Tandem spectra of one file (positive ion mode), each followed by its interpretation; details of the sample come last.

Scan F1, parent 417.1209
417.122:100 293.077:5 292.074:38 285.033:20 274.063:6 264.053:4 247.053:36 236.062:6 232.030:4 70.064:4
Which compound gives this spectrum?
Small ions: 70.064 C4H8N+. Candidate ion formulas, none certain: C19H21N4O5S+ (score 0.29, explains 100%). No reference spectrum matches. RT 276 s.

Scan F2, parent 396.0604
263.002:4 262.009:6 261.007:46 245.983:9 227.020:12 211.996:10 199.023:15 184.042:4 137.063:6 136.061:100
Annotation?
Candidate ion formulas, none certain: C17H15N3NaO5S+ (score 0.09, explains 100%). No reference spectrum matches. RT 369 s.

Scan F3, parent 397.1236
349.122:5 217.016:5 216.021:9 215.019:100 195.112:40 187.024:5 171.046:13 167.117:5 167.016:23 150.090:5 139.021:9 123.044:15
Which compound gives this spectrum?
Candidate ion formulas, none certain: C18H25N2O4S2+ (score 0.17, explains 100%). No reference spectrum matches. RT 514 s.

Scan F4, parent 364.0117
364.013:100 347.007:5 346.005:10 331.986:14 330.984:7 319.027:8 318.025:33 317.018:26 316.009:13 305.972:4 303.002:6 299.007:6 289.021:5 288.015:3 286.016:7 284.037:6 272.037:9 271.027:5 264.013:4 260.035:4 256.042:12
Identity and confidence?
Precursor loses CH4O to 331.986, CH4S to 316.009. Candidate ion formulas, none certain: C10H15NNaO8S2+ (score 0.59, explains 85%); C15H10NO8S+ (score 0.20, explains 85%). If right, neutral C10H15NO8S2, [M+Na]+. If C10H15NNaO8S2+: peaks explained: 331.986 C9H11NNaO7S2+, 318.025 C9H13NNaO8S+, 316.009 C9H11NNaO8S+, 286.016 C9H13NNaO4S2+, 271.027 C8H15O6S2+, 264.013 C6H11NNaO7S+. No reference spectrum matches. RT 564 s.

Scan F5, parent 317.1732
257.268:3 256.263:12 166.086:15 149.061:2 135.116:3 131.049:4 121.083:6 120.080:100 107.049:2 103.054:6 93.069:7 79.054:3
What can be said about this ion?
Small ions: 120.080 C8H10N+, 103.054 C8H7+, 93.069 C7H9+. Possible markers: 120.080 (phenylalanine immonium). Formula: undetermined. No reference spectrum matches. RT 634 s.

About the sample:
Sample origin: Burkholderia
MS platform: impact
This injection: time: 24 h; medium: LB; strain: Burkholderia cenocepacia C5424; extract: ethyl acetate
Title: Burkholderia trimethoprim LB
MassIVE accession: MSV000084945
